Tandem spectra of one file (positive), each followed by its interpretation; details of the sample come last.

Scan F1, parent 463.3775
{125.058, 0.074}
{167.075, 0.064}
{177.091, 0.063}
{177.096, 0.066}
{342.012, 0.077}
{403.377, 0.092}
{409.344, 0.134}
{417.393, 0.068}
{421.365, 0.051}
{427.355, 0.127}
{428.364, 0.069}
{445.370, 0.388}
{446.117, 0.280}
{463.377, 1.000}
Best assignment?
Tentative composition C29H51O4+. Eluted at 5.0 min.

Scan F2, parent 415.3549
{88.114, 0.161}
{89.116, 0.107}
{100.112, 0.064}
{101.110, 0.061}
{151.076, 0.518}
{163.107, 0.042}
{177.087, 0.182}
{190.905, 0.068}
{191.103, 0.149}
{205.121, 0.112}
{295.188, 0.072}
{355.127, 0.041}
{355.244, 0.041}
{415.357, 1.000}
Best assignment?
Composition C28H47O2+; not identified further. This scan alone may not settle the call. Eluted at 4.9 min.

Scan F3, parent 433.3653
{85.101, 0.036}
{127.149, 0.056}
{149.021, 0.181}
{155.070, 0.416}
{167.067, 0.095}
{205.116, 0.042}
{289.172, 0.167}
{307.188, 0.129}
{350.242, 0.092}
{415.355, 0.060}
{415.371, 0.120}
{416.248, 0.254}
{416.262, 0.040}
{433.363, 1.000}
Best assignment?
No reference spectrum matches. No confident formula. Mass differences fit H2O to 415.355. Low-mass fragments fit 127.149 C9H19+, 85.101 C6H13+. Eluted at 4.9 min.

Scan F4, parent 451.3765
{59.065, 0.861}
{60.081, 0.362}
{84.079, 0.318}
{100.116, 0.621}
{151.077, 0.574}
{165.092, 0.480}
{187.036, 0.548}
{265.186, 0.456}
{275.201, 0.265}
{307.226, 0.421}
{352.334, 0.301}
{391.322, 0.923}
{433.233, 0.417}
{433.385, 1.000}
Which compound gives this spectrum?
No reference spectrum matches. No confident formula. Low-mass fragments fit 165.092 C10H13O2+, 60.081 C3H10N+. Eluted at 4.8 min.

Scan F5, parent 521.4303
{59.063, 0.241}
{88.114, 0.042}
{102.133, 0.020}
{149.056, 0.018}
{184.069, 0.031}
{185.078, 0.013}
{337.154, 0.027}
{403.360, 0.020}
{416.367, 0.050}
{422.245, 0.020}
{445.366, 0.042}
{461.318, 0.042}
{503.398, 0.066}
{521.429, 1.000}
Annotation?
Tentative composition C31H57N2O4+. This ion alone may not settle the call. Eluted at 5.0 min.

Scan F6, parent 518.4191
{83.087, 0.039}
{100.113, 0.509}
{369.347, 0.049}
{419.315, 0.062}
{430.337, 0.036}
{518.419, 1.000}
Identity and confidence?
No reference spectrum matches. Formula candidates: C32H56NO4+ (score 0.62, explains 53%). Assuming C32H56NO4+: assigned ions: 419.315 C26H43O4+, 100.113 C6H14N+. Eluted at 4.8 min.

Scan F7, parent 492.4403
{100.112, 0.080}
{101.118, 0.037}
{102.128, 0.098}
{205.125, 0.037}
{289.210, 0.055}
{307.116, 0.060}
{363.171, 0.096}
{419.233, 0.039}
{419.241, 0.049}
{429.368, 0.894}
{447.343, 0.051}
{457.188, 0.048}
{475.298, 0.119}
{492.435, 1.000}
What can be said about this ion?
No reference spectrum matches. No confident formula. Low-mass fragments fit 102.128 C6H16N+, 100.112 C6H14N+. Eluted at 5.4 min.

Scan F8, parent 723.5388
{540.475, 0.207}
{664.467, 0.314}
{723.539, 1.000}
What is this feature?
A weak lead: SM 34:2;O2, C39H77N2O6P, [M+Na]+. Eluted at 5.3 min.
Peak assignments: 723.539 precursor; 664.467 C36H68NNaO6P+ (C3H9N lost)

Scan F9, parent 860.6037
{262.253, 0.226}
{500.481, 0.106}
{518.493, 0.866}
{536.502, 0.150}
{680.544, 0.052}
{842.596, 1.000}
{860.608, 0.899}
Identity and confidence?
A weak lead: Hex2Cer 34:2;O2, C46H85NO13, [M+H]+. Eluted at 5.3 min.
Peak assignments: 860.608 precursor; 842.596 C46H84NO12+ (H2O lost); 536.502 C34H66NO3+; 518.493 C34H64NO2+; 262.253 C18H32N+

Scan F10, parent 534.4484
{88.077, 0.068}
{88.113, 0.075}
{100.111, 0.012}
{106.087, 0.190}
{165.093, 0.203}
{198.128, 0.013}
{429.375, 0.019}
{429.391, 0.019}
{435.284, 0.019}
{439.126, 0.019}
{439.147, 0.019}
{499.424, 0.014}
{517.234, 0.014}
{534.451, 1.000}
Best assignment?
Tentative composition C33H60NO4+. This scan alone may not settle the call. Eluted at 5.3 min.

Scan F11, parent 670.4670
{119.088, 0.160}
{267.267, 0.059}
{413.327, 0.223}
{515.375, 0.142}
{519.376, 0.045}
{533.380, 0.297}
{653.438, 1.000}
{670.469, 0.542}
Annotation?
C40H64NO7+; most likely C40H60O7 as [M+NH4]+. No structure assigned. Eluted at 5.4 min.
Possible structures for C40H60O7 [M+NH4]+ (probability): 0.30 CCCCCCCCCCCCCCCCCC(=O)OCC(O)C1OC(c2ccc(C)cc2)OC2COC(c3ccc(C)cc3)OC21; 0.03 CCCCCCCCCCCCCCCCCC(=O)OCC(O)C1OC(c2ccc(C)c(C)c2)OC2COC(c3ccccc3)OC21 (in silico); 0.03 CCCCCCCCCCCCCCCC(=O)OCC(O)C1OC(c2ccc(CC)cc2)OC2COC(c3ccc(CC)cc3)OC21 (in silico); 0.64 other
Peak assignments: 670.469 precursor; 653.438 C40H61O7+ (NH3 lost); 515.375 C32H51O5+; 413.327 C24H45O5+; 267.267 C18H35O+

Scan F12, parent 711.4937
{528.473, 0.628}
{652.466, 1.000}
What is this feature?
Tentative composition C42H67N2O7+. This ion alone may not settle the call. Eluted at 5.4 min.

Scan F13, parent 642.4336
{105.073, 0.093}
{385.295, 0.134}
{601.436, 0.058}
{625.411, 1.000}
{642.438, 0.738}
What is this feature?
Tentative composition C38H60NO7+. Eluted at 5.0 min.
Possible structures for C38H56O7 [M+NH4]+ (probability): 0.10 CCCCCCCCCCCCCCCC(=O)OCC(O)C1OC(c2ccc(C)cc2)OC2COC(c3ccc(C)cc3)OC21 (in silico); 0.90 other
Peak assignments: 642.438 precursor; 625.411 C38H57O7+ (NH3 lost); 385.295 C22H41O5+

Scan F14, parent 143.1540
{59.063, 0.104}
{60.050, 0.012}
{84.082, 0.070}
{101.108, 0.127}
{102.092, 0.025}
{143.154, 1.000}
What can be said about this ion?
C8H19N2+; most likely C8H18N2 as [M+H]+. No structure assigned. Eluted at 4.8 min.

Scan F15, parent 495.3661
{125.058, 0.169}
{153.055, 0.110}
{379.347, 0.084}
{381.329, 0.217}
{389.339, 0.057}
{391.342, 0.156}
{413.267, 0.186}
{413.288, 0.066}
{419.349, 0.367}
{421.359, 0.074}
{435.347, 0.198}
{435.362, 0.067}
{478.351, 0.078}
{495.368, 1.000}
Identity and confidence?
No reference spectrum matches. No confident formula. Mass differences fit C2H4O2 to 435.347. Eluted at 4.9 min.

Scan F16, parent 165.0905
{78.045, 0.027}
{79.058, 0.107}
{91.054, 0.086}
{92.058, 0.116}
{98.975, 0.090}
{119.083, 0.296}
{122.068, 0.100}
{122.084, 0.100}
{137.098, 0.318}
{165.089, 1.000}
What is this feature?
Tentative composition C10H13O2+. Possibly formed in the source. Eluted at 4.9 min.

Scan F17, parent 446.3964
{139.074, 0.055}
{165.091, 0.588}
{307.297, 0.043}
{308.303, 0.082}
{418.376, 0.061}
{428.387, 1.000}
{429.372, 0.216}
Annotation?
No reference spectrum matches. Formula candidates: C29H52NO2+ (score 0.89, explains 58%). Top candidate: [M+H]+ of C29H51NO2. Assuming C29H52NO2+: peaks explained: 429.372 C29H49O2+, 428.387 C29H50NO+, 165.091 C10H13O2+. Mass differences fit NH3 to 429.372, H2O to 428.387. Eluted at 5.0 min.

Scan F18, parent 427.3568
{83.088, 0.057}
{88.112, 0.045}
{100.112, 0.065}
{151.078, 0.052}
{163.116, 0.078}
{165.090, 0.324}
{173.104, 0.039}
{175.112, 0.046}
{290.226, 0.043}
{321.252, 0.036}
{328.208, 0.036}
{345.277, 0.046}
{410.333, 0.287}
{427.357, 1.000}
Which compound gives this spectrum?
C29H47O2+; most likely C29H46O2 as [M+H]+. No structure assigned. Eluted at 4.9 min.

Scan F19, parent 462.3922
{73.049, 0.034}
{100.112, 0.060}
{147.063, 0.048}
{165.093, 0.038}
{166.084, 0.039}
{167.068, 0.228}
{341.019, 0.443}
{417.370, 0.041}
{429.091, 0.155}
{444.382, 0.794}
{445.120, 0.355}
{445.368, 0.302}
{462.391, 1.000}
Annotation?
Tentative composition C29H52NO3+. This ion alone may not settle the call. Eluted at 4.9 min.

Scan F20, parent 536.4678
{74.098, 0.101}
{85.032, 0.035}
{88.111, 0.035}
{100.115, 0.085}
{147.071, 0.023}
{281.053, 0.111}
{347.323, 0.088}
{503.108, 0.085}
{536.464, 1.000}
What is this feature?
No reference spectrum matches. No confident formula. Low-mass fragments fit 88.111 C5H14N+, 74.098 C4H12N+. Eluted at 4.9 min.

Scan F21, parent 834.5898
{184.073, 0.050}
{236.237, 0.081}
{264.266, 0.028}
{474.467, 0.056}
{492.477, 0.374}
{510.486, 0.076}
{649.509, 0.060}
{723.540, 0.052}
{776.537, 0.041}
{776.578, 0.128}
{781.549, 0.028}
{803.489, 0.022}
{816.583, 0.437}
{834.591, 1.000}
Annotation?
A weak lead: Hex2Cer 32:1;O2, C44H83NO13, [M+H]+. Eluted at 5.2 min.
Peak assignments: 834.591 precursor; 816.583 C44H82NO12+ (H2O lost); 781.549 C44H77O11+ (2 H2O + NH3 lost); 723.540 C42H75O9+; 510.486 C32H64NO3+; 492.477 C32H62NO2+; 474.467 C32H60NO+; 236.237 C16H30N+; 184.073 C9H12O4+•

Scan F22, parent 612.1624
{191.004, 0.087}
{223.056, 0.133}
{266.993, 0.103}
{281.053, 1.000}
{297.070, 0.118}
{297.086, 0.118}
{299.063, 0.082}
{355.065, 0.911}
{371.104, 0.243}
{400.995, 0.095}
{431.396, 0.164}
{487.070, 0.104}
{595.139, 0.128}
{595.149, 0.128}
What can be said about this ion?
Likely siloxane background ion. Eluted at 4.9 min.

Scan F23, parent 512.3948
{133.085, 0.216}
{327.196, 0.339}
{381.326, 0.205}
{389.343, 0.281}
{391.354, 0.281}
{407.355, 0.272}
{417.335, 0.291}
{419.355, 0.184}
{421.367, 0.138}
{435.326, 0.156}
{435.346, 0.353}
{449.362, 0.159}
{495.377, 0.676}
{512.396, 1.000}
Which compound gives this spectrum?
Composition C29H54NO6+; not identified further. This scan alone may not settle the call. Eluted at 4.9 min.
Peak assignments: 512.396 precursor; 449.362 C28H49O4+ (CH5NO2 lost); 435.346 C27H47O4+ (C2H7NO2 lost); 421.367 C27H49O3+ (C2H5NO3 lost); 419.355 C27H47O3+ (C2H7NO3 lost); 417.335 C27H45O3+ (C2H9NO3 lost); 389.343 C26H45O2+

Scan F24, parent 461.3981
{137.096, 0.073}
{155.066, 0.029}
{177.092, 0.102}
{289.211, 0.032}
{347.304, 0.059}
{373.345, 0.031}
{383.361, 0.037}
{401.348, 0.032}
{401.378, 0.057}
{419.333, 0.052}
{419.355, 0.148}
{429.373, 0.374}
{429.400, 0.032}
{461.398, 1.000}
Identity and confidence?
Tentative composition C30H53O3+. Eluted at 5.4 min.
Possible structures for C30H52O3 [M+H]+ (probability): 0.15 CC(=O)OC1CC2(C)C(C(C)CCC(C)C(C)C)CCC2C2CCC3CC(O)CCC3(C)C12; 0.10 COCc1c(C)c(C)c(O)c2c1OC(C)(CCCC(C)CCCC(C)CCCC(C)C)CC2; 0.08 COC1Cc2c(C)c(O)c(C)c(C)c2OC1(C)CCCC(C)CCCC(C)CCCC(C)C; 0.05 Cc1c(C)c2c(c(C)c1OCO)CCC(C)(CCCC(C)CCCC(C)CCCC(C)C)O2; 0.62 other
Peak assignments: 461.398 precursor; 429.373 C29H49O2+ (CH4O lost); 419.355 C27H47O3+ (C3H6 lost); 401.378 C28H49O+ (C2H4O2 lost); 373.345 C26H45O+ (C4H8O2 lost); 177.092 C11H13O2+; 137.096 C9H13O+

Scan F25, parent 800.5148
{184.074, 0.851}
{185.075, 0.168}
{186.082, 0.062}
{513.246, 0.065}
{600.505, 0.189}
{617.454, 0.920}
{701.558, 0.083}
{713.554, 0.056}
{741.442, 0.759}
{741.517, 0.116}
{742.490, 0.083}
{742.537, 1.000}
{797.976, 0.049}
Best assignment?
Tentative composition C44H76NNaO8P+. Eluted at 5.5 min.
Peak assignments: 741.517 C43H75NaO6P+ (CHNO2 lost)

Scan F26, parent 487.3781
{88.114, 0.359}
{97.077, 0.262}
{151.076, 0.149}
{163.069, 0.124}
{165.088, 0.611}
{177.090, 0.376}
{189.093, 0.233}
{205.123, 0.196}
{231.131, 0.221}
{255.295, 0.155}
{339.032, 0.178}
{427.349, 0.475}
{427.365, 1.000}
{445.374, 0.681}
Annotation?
Tentative composition C31H51O4+. Eluted at 4.8 min.

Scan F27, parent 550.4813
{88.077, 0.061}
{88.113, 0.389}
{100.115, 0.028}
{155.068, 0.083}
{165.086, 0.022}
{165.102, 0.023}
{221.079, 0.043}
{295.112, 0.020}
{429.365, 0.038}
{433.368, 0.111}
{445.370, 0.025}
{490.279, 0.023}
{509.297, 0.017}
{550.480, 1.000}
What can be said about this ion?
Tentative composition C34H64NO4+. This spectrum alone may not be enough to confirm it. Eluted at 4.9 min.

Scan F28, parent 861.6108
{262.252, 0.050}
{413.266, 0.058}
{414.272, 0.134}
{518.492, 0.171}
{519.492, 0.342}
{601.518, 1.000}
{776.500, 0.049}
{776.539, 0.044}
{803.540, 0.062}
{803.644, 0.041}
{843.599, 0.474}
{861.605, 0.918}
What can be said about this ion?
A weak lead: Hex2Cer 34:2;O2, C46H85NO13, [M+H]+. The selected precursor is its M+1 isotope peak. Eluted at 5.4 min.

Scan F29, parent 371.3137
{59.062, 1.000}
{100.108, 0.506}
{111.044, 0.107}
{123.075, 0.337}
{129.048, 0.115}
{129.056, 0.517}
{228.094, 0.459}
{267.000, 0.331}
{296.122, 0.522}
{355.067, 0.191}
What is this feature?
Tentative composition C22H43O4+. This scan alone may not settle the call. Eluted at 5.4 min.

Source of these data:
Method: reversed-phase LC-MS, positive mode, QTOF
Run type: pooled QC
Project: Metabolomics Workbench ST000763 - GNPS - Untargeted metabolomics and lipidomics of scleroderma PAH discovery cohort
